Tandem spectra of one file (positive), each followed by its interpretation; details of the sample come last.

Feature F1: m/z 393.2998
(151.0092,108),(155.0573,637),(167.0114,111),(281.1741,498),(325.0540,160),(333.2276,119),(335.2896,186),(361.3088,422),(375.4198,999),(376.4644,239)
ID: The ion is C22H42NaO4+. This ion alone may not settle the call. Some main peaks are unassigned, so the spectrum may be mixed. RT 12.3 min.

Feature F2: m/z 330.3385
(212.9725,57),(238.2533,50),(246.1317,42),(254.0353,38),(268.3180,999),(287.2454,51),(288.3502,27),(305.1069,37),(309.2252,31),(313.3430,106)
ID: Tentative composition C20H44NO2+. Some main peaks are unassigned, so the spectrum may be mixed. RT 12.4 min.

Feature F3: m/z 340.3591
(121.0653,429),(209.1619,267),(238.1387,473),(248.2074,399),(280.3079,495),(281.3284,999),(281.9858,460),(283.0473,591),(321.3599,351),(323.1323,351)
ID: Tentative composition C22H46NO+. This scan alone may not settle the call. Some main peaks are unassigned, so the spectrum may be mixed. RT 12.5 min.

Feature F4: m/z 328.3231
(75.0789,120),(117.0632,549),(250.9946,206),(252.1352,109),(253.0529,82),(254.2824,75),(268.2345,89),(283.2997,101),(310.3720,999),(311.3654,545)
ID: Tentative composition C20H42NO2+. Some main peaks are unassigned, so the spectrum may be mixed. RT 12.5 min.

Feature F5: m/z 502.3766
(121.0658,343) C8H9O+,(133.0870,999),(147.0815,107) C10H11O+,(165.0923,545) C10H13O2+,(177.1129,225),(209.1183,235) C12H17O3+,(247.2078,467) C17H27O+,(264.2696,140) C18H34N+,(291.2341,783),(359.2080,473) C18H31O7+
ID: Tentatively CCCCCCCCCc1ccc(OCCOCCOCCOCCOCCOCCO)cc1 or a related isomer (C27H48O7, [M+NH4]+). Class: Benzene and substituted derivatives. RT 12.5 min.
Possible structures for C27H48O7 [M+NH4]+ (probability): CCCCCCCCCc1ccc(OCCOCCOCCOCCOCCOCCO)cc1: 37%; CCCCCCC(C)(C)c1ccc(OCCOCCOCCOCCOCCOCCO)cc1: 29%; CCC(C)CCC(CC)c1ccc(OCCOCCOCCOCCOCCOCCO)cc1: 4%; none of these: 30%

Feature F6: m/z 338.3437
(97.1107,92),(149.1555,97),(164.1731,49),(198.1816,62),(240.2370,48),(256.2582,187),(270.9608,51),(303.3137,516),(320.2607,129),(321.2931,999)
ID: Tentative composition C22H44NO+. This scan alone may not settle the call. Some main peaks are unassigned, so the spectrum may be mixed. RT 12.6 min.

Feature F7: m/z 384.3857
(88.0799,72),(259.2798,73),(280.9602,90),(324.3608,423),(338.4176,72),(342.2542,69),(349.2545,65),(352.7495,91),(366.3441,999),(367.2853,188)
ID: Tentative composition C24H50NO2+. Some main peaks are unassigned, so the spectrum may be mixed. RT 12.6 min.

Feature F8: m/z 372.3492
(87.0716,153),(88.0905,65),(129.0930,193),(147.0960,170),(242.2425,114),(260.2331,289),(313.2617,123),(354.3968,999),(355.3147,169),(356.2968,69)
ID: Tentative composition C22H46NO3+. Some main peaks are unassigned, so the spectrum may be mixed. RT 12.6 min.

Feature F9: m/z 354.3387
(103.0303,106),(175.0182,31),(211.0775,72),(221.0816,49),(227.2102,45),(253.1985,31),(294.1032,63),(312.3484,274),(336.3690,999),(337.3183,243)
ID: Tentative composition C22H44NO2+. Some main peaks are unassigned, so the spectrum may be mixed. RT 12.6 min.

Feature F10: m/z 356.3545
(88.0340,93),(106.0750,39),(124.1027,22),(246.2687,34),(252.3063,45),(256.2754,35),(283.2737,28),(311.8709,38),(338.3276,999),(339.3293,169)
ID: The ion is C22H46NO2+. Some main peaks are unassigned, so the spectrum may be mixed. RT 12.7 min.

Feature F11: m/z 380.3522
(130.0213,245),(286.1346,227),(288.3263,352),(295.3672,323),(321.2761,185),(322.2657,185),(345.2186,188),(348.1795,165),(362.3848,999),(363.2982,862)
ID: Tentative composition C22H47NNaO2+. This ion alone may not settle the call. Some main peaks are unassigned, so the spectrum may be mixed. RT 12.9 min.

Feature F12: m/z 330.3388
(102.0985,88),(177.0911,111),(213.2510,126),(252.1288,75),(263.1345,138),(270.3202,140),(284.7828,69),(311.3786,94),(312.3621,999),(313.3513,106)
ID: Tentative composition C20H44NO2+. Some main peaks are unassigned, so the spectrum may be mixed. RT 12.9 min.

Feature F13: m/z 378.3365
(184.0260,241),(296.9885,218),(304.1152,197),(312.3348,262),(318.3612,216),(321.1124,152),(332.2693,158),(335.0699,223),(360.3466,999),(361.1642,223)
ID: The ion is C22H45NNaO2+. This ion alone may not settle the call. Some main peaks are unassigned, so the spectrum may be mixed. RT 12.9 min.

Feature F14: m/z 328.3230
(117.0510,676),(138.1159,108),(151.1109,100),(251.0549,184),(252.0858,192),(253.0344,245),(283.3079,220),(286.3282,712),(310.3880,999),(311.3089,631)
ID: Tentative composition C20H42NO2+. Some main peaks are unassigned, so the spectrum may be mixed. RT 13.1 min.

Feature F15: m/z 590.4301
(121.0659,165) C8H9O+,(133.0867,999),(147.0820,139) C10H11O+,(165.0925,181) C10H13O2+,(177.1132,203),(209.1192,134) C12H17O3+,(247.2077,391) C17H27O+,(291.2337,661) C19H31O2+,(300.9697,57),(335.2605,93)
ID: Tentatively CCCCCCCCCc1ccc(OCCOCCOCCOCCOCCOCCOCCOCCO)cc1 or a related isomer (C31H56O9, [M+NH4]+). RT 13.1 min.
Possible structures for C31H56O9 [M+NH4]+ (probability): CCCCCCCCCc1ccc(OCCOCCOCCOCCOCCOCCOCCOCCO)cc1: 34%; CCC(C)CCC(CC)c1ccc(OCCOCCOCCOCCOCCOCCOCCOCCO)cc1: 4%; CCCCCCC(C)(C)c1ccc(OCCOCCOCCOCCOCCOCCOCCOCCO)cc1: 4%; CCCCC(CCCC)c1ccc(OCCOCCOCCOCCOCCOCCOCCOCCO)cc1: 3%; none of these: 55%

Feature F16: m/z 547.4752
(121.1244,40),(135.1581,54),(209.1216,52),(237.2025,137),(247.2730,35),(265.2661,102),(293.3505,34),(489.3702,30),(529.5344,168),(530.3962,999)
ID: The ion is C35H63O4+. This scan alone may not settle the call. Some main peaks are unassigned, so the spectrum may be mixed. RT 13.1 min.

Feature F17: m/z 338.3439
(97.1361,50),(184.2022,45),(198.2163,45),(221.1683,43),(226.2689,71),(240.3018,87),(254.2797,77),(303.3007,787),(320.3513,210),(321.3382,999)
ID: The ion is C22H44NO+. This scan alone may not settle the call. RT 13.2 min.

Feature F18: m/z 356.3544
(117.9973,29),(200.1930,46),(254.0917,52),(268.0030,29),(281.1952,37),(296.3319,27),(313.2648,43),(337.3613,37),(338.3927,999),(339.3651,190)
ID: The ion is C22H46NO2+. This scan alone may not settle the call. Some main peaks are unassigned, so the spectrum may be mixed. RT 13.2 min.

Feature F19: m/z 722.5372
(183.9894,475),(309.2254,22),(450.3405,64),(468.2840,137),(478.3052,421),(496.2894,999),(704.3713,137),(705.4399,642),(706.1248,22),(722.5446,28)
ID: Tentative composition C38H77NO9P+. This scan alone may not settle the call. Some main peaks are unassigned, so the spectrum may be mixed. RT 13.2 min.

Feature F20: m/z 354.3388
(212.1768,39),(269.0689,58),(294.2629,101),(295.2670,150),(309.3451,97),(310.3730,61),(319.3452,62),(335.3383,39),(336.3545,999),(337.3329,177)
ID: The ion is C22H44NO2+. This scan alone may not settle the call. Some main peaks are unassigned, so the spectrum may be mixed. RT 13.2 min.

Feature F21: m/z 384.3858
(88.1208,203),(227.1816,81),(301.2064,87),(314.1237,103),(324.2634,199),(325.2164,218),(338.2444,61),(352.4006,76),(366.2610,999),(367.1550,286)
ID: Tentative composition C24H50NO2+. Some main peaks are unassigned, so the spectrum may be mixed. RT 13.2 min.

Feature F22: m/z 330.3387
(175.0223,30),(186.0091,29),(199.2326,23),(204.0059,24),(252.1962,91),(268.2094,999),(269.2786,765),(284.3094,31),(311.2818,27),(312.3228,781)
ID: Tentative composition C20H44NO2+. Some main peaks are unassigned, so the spectrum may be mixed. RT 13.2 min.

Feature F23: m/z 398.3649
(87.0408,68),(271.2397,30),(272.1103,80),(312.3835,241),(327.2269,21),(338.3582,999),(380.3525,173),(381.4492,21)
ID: Tentative composition C24H48NO3+. This scan alone may not settle the call. Some main peaks are unassigned, so the spectrum may be mixed. RT 13.3 min.

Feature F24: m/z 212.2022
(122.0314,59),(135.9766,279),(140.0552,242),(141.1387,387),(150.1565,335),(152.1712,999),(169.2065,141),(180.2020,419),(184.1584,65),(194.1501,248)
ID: Tentative composition C13H26NO+. Some main peaks are unassigned, so the spectrum may be mixed. RT 13.3 min.

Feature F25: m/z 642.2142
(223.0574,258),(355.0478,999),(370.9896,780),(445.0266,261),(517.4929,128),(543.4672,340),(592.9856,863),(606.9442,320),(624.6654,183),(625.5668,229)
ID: Reads as siloxane background ion. This scan alone may not settle the call. RT 13.4 min.

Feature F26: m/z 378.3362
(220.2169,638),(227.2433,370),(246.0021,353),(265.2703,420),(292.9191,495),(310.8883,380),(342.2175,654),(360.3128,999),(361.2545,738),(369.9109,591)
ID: Tentative composition C22H45NNaO2+. This ion alone may not settle the call. Some main peaks are unassigned, so the spectrum may be mixed. RT 13.4 min.

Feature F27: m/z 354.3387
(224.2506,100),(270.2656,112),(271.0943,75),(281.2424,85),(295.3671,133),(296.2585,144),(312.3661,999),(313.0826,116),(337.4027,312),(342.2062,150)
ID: The ion is C22H44NO2+. This scan alone may not settle the call. Some main peaks are unassigned, so the spectrum may be mixed. RT 13.5 min.

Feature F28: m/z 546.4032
(121.0661,267) C8H9O+,(133.0869,999),(165.0922,378) C10H13O2+,(177.1132,364),(209.1194,188) C12H17O3+,(247.2073,408) C17H27O+,(291.2343,669) C19H31O2+,(335.2606,127),(403.2349,348) C20H35O8+,(529.3760,199) C29H53O8+
ID: Tentatively CCCCCCCCCc1ccc(OCCOCCOCCOCCOCCOCCOCCO)cc1 or a related isomer (C29H52O8, [M+NH4]+). RT 13.5 min.
Possible structures for C29H52O8 [M+NH4]+ (probability): CCCCCCCCCc1ccc(OCCOCCOCCOCCOCCOCCOCCO)cc1: 21%; CCCCCCC(C)(C)c1ccc(OCCOCCOCCOCCOCCOCCOCCO)cc1: 17%; none of these: 62%

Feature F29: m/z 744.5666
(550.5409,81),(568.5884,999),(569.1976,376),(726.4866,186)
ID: The ion is C41H78NO10+. This scan alone may not settle the call. Some main peaks are unassigned, so the spectrum may be mixed. RT 13.6 min.

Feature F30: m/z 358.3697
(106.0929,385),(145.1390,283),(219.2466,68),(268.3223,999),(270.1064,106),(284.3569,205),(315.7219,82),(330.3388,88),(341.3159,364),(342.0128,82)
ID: Tentative composition C22H48NO2+. RT 13.6 min.

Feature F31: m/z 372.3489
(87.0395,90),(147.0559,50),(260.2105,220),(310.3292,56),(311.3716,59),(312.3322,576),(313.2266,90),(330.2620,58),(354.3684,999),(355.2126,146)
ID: Tentative composition C22H46NO3+. Some main peaks are unassigned, so the spectrum may be mixed. RT 13.6 min.

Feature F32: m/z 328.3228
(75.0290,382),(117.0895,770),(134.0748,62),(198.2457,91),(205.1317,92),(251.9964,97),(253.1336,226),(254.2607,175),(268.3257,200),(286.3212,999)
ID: Tentative composition C20H42NO2+. RT 13.7 min.

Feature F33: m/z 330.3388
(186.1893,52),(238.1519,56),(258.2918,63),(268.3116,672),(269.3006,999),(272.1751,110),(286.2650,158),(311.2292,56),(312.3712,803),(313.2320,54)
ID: The ion is C20H44NO2+. This scan alone may not settle the call. Some main peaks are unassigned, so the spectrum may be mixed. RT 13.7 min.

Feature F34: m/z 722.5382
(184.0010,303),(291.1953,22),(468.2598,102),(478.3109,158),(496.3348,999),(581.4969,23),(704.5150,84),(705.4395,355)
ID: Tentative composition C38H77NO9P+. This scan alone may not settle the call. RT 13.7 min.

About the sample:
Species: Homo sapiens
Acquired on: LTQ Orbitrap Velos
Preparation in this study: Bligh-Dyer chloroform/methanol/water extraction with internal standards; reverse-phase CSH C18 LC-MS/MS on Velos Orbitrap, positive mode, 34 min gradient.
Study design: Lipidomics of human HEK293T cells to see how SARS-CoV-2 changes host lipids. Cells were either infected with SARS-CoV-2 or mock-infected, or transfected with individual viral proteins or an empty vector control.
Strain: HEK293T
Treatment: viral protein NSP7 plasmid
Time: 48 h
Material: cells
Dataset: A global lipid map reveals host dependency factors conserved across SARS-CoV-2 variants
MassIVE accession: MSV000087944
